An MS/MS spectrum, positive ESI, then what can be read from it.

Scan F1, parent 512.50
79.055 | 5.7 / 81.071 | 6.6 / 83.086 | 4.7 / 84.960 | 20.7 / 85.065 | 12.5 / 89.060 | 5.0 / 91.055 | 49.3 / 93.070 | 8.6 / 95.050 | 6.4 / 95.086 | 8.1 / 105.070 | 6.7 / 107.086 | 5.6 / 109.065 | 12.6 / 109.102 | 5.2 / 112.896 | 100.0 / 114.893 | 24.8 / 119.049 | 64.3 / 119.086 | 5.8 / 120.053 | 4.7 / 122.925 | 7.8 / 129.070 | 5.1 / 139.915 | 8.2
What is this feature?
Reads as inorganic or metal-containing ion. A better scan would help confirm this. (p = 0.78). Retention time: 8.6 min.

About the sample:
Study organism: Water
Method: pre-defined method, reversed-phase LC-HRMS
Material: river water passive sampler extract
